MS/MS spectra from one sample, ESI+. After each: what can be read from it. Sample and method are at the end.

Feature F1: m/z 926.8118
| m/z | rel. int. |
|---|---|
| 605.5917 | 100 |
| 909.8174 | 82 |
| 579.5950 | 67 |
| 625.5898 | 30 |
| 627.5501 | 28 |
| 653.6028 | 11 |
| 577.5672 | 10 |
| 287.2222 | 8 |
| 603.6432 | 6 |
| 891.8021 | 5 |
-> Composition C59H108NO6+; not identified further. This scan alone may not settle the call. Retention 72.3 min.

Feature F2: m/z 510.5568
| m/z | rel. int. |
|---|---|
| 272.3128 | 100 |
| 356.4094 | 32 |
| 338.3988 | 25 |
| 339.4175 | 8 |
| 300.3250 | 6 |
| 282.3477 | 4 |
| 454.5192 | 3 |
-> Composition C34H72NO+; not identified further. This scan alone may not settle the call. Much of the strong signal is not assigned to this ion. Retention 72.3 min.

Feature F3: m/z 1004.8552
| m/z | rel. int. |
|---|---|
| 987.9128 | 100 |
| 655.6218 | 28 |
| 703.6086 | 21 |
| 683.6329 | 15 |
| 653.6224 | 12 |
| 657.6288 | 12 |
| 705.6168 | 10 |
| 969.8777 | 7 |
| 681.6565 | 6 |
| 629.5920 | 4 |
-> Tentative composition C65H114NO6+. Much of the strong signal is not assigned to this ion. Retention 72.3 min.

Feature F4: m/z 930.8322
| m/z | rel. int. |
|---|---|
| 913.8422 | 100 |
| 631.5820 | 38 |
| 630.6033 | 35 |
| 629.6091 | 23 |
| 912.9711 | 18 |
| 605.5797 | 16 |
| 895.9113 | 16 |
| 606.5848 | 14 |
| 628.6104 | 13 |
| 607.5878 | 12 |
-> Tentative composition C59H110NO6+. The selected precursor is its M+2 isotope peak. Retention 72.4 min.

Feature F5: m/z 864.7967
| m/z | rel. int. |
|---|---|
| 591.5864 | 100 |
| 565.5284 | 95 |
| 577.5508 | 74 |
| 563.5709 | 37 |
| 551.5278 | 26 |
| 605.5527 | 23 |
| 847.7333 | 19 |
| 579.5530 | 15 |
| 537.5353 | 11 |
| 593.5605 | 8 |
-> Tentative composition C54H106NO6+. Retention 72.4 min.

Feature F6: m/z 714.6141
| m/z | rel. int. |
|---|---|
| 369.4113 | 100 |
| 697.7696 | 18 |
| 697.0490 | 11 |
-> Tentative composition C49H80NO2+. This scan alone may not settle the call. Retention 72.5 min.

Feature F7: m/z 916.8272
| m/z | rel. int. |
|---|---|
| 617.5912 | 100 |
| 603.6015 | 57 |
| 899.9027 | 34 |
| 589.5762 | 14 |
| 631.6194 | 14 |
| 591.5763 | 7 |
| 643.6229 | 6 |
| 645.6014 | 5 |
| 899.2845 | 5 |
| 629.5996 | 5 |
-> Tentative composition C58H110NO6+. Retention 72.5 min.

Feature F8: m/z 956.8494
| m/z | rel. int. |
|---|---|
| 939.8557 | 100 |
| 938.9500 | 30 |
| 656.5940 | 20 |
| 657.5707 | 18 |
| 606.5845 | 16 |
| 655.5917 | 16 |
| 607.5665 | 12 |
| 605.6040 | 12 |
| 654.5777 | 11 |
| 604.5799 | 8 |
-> Tentative composition C61H112NO6+. The selected precursor is its M+2 isotope peak. Retention 72.5 min.

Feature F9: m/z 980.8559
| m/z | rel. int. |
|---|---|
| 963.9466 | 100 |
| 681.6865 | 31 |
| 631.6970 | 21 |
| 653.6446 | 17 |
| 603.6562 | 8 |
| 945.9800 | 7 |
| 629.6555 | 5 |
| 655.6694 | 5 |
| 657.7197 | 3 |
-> Tentative composition C63H114NO6+. Much of the strong signal is not assigned to this ion. Retention 72.5 min.

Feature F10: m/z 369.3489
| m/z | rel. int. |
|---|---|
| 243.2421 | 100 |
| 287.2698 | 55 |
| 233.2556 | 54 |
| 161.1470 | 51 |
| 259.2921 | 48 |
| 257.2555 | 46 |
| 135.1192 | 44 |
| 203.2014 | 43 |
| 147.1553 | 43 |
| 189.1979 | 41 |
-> Composition C27H45+; not identified further. This scan alone may not settle the call. Much of the strong signal is not assigned to this ion. Retention 72.6 min.

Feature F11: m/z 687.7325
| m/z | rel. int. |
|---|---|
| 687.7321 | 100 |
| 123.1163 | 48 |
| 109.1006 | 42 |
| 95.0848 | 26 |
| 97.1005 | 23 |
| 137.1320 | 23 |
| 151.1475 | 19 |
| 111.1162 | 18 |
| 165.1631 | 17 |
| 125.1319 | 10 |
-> Ranked ion formulas (unconfirmed): C48H95O+ (score 0.60, explains 85%). If right, neutral C48H94O, [M+H]+. Under C48H95O+: peaks explained: 165.1631 C12H21+, 151.1475 C11H19+, 137.1320 C10H17+, 125.1319 C9H17+, 123.1163 C9H15+, 111.1162 C8H15+, 109.1006 C8H13+, 97.1005 C7H13+, 95.0848 C7H11+. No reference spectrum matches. Retention 72.6 min.

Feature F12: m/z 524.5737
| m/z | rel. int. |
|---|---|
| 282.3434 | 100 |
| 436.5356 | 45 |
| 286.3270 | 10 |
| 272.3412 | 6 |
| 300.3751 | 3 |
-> Composition C35H74NO+; not identified further. This scan alone may not settle the call. Much of the strong signal is not assigned to this ion. Retention 72.7 min.

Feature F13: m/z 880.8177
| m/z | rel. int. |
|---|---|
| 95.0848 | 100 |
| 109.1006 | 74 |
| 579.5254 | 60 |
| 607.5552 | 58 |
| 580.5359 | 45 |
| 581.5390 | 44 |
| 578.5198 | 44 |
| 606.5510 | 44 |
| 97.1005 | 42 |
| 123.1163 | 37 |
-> Low-mass fragments fit 123.1163 C9H15+, 109.1006 C8H13+, 97.1005 C7H13+, 95.0848 C7H11+. No confident formula. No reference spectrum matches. Retention 72.8 min.

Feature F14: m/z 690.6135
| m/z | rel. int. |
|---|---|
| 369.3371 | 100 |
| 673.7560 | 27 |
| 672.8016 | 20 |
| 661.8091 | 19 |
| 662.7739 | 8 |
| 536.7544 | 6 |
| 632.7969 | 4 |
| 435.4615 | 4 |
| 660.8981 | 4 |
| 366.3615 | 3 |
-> Tentative composition C47H80NO2+. This scan alone may not settle the call. Retention 72.8 min.
Peak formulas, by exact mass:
  m/z 369.3371 C26H43N+•

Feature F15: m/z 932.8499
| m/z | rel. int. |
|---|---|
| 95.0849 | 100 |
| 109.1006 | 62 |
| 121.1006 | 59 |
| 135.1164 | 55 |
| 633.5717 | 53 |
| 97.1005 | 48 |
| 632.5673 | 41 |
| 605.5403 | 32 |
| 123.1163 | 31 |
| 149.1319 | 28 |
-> Tentative composition C59H112NO6+. Retention 72.9 min.

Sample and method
Organism or sample type: Homo sapiens
MS platform: LTQ Orbitrap Velos
Sample metadata: method: lipidomics, positive mode, HSS T3 column, LTQ Orbitrap Velos; extract: MPLEx chloroform phase (lipids); time: 48 h; material: primary human microvascular endothelial cells; treatment: icMERS-CoV infection
Project: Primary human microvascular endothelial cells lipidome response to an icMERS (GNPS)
Tags: omics, lipidomics, MERS-CoV
